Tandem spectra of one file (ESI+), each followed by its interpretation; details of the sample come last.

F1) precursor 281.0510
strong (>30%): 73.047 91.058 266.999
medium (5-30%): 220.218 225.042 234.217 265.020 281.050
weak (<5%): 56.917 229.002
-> Likely siloxane background ion. Confidence 0.95. It comes off at 255 s.

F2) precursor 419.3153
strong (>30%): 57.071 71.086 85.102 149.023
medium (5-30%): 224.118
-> Likely formula C26H42O4 ([M+H]+, ion C26H43O4+). Class: Benzene and substituted derivatives. Confidence 0.98. It comes off at 256 s.
Possible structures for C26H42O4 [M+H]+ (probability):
- Diisononyl phthalate, CC(C)CCCCCCOC(=O)c1ccccc1C(=O)OCCCCCCC(C)C, p=0.30
- Bis(3,5,5-trimethylhexyl) phthalate, CC(CCOC(=O)c1ccccc1C(=O)OCCC(C)CC(C)(C)C)CC(C)(C)C, p=0.05
- bis(2,4-dimethylheptyl) benzene-1,2-dicarboxylate, CCCC(C)CC(C)COC(=O)c1ccccc1C(=O)OCC(C)CC(C)CCC, p=0.03
- something else, p=0.62
Peak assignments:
- 149.023 C8H5O3+
- 85.102 C6H13+
- 71.086 C5H11+
- 57.071 C4H9+

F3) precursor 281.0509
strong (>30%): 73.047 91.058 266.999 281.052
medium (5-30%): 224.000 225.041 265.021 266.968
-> Likely siloxane background ion. Confidence 0.95. It comes off at 260 s.

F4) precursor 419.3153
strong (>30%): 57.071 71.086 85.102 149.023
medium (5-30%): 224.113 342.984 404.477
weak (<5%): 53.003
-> Likely formula C26H42O4 ([M+H]+, ion C26H43O4+). Class: Benzene and substituted derivatives. Confidence 0.97. It comes off at 262 s.
Possible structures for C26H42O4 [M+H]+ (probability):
- Diisononyl phthalate, CC(C)CCCCCCOC(=O)c1ccccc1C(=O)OCCCCCCC(C)C, p=0.30
- Bis(3,5,5-trimethylhexyl) phthalate, CC(CCOC(=O)c1ccccc1C(=O)OCCC(C)CC(C)(C)C)CC(C)(C)C, p=0.05
- bis(2,4-dimethylheptyl) benzene-1,2-dicarboxylate, CCCC(C)CC(C)COC(=O)c1ccccc1C(=O)OCC(C)CC(C)CCC, p=0.03
- something else, p=0.62
Peak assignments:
- 149.023 C8H5O3+
- 85.102 C6H13+
- 71.086 C5H11+
- 57.071 C4H9+
- 53.003 C3HO+

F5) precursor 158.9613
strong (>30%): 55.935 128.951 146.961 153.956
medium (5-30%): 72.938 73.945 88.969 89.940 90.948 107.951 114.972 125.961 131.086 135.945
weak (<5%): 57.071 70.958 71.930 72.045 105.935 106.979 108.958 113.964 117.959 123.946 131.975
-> Likely inorganic or metal-containing ion. Confidence 0.80. It comes off at 262 s.

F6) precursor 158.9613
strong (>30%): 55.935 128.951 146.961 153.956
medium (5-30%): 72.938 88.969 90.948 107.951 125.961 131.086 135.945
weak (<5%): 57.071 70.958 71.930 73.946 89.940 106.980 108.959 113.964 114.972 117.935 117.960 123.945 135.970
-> Likely inorganic or metal-containing ion. Confidence 0.80. It comes off at 270 s.

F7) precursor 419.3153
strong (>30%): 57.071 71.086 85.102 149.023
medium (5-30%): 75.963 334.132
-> Likely formula C26H42O4 ([M+H]+, ion C26H43O4+). Class: Benzene and substituted derivatives. Confidence 0.98. It comes off at 272 s.
Possible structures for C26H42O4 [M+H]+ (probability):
- Diisononyl phthalate, CC(C)CCCCCCOC(=O)c1ccccc1C(=O)OCCCCCCC(C)C, p=0.30
- Bis(3,5,5-trimethylhexyl) phthalate, CC(CCOC(=O)c1ccccc1C(=O)OCCC(C)CC(C)(C)C)CC(C)(C)C, p=0.05
- bis(2,4-dimethylheptyl) benzene-1,2-dicarboxylate, CCCC(C)CC(C)COC(=O)c1ccccc1C(=O)OCC(C)CC(C)CCC, p=0.03
- something else, p=0.62
Peak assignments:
- 149.023 C8H5O3+
- 85.102 C6H13+
- 71.086 C5H11+
- 57.071 C4H9+

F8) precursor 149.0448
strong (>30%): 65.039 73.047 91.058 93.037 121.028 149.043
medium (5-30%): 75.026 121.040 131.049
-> Fragments with one fitting formula: 121.040 C6H5N2O+. No confident formula. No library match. It comes off at 276 s.

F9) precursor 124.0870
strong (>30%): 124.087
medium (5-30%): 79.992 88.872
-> Best ion formula, uncertain: C6H10N3+. This scan alone may not settle the call. It comes off at 278 s.

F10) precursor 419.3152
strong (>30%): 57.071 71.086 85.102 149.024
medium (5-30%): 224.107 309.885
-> Likely formula C26H42O4 ([M+H]+, ion C26H43O4+). Class: Benzene and substituted derivatives. Confidence 0.97. It comes off at 282 s.
Possible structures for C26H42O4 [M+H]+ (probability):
- Diisononyl phthalate, CC(C)CCCCCCOC(=O)c1ccccc1C(=O)OCCCCCCC(C)C, p=0.30
- Bis(3,5,5-trimethylhexyl) phthalate, CC(CCOC(=O)c1ccccc1C(=O)OCCC(C)CC(C)(C)C)CC(C)(C)C, p=0.05
- bis(2,4-dimethylheptyl) benzene-1,2-dicarboxylate, CCCC(C)CC(C)COC(=O)c1ccccc1C(=O)OCC(C)CC(C)CCC, p=0.03
- something else, p=0.62
Peak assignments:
- 149.024 C8H5O3+
- 85.102 C6H13+
- 71.086 C5H11+
- 57.071 C4H9+

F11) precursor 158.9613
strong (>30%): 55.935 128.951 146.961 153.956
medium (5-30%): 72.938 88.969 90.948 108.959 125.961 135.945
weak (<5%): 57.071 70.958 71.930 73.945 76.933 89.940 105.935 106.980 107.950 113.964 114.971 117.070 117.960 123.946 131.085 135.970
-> Likely inorganic or metal-containing ion. Confidence 0.80. It comes off at 282 s.

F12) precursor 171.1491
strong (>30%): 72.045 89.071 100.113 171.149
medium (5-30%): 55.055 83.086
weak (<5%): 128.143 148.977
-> Likely formula C9H18N2O ([M+H]+, ion C9H19N2O+). Confidence 0.89. It comes off at 287 s.
Possible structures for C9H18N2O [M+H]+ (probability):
- 3-Cyclohexyl-1,1-dimethylurea, CN(C)C(=O)NC1CCCCC1, p=0.28
- something else, p=0.72
Peak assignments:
- 171.149 C9H19N2O+ (precursor)
- 128.143 C8H18N+ (loss of HNCO)
- 100.113 C6H14N+ (loss of C3H5NO)
- 89.071 C3H9N2O+ (loss of C6H10)
- 83.086 C6H11+ (loss of C3H8N2O)
- 72.045 C3H6NO+ (loss of C6H13N)
- 55.055 C4H7+

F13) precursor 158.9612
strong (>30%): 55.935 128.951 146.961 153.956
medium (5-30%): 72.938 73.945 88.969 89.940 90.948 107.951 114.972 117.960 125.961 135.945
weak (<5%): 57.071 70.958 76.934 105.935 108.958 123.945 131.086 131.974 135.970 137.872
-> Likely inorganic or metal-containing ion. Confidence 0.80. It comes off at 289 s.

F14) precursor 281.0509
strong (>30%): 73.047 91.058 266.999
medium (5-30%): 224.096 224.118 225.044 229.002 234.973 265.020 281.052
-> Likely siloxane background ion. Confidence 0.95. It comes off at 290 s.

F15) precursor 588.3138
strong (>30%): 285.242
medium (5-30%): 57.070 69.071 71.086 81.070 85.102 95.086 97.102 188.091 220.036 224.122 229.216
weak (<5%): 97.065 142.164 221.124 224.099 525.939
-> Likely formula C25H50NO12P ([M+H]+, ion C25H51NO12P+). Confidence 0.81. It comes off at 291 s.
Possible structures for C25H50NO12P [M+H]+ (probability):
- CCCCCCCCCCCCCC(=O)OCC(O)COP(=O)(O)OCCNCC1(O)OCC(O)C(O)C1O (in silico), p=0.09
- CCCCCCCCCCCCCC(=O)OCC(O)COP(=O)(O)OCCNC1OC(CO)C(O)C(O)C1O (in silico), p=0.07
- something else, p=0.84
Peak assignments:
- 285.242 C17H33O3+
- 220.036 C7H11NO5P+
- 188.091 C8H14NO4+
- 97.102 C7H13+
- 97.065 C6H9O+
- 95.086 C7H11+
- 85.102 C6H13+
- 81.070 C6H9+
- 71.086 C5H11+
- 69.071 C5H9+
- 57.070 C4H9+

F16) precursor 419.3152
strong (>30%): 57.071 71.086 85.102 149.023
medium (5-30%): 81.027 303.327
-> Likely formula C26H42O4 ([M+H]+, ion C26H43O4+). Class: Benzene and substituted derivatives. Confidence 0.98. It comes off at 293 s.
Possible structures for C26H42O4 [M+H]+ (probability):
- Diisononyl phthalate, CC(C)CCCCCCOC(=O)c1ccccc1C(=O)OCCCCCCC(C)C, p=0.30
- Bis(3,5,5-trimethylhexyl) phthalate, CC(CCOC(=O)c1ccccc1C(=O)OCCC(C)CC(C)(C)C)CC(C)(C)C, p=0.05
- bis(2,4-dimethylheptyl) benzene-1,2-dicarboxylate, CCCC(C)CC(C)COC(=O)c1ccccc1C(=O)OCC(C)CC(C)CCC, p=0.03
- something else, p=0.62
Peak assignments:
- 149.023 C8H5O3+
- 85.102 C6H13+
- 71.086 C5H11+
- 57.071 C4H9+

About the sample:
Listed for the study as a whole: Botrytis cinerea, Bacillus subtilis
Instrument: Q Exactive HF
Method: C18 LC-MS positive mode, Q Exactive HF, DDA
Dataset: Botrytis-Bacillus - Interaction
Tags: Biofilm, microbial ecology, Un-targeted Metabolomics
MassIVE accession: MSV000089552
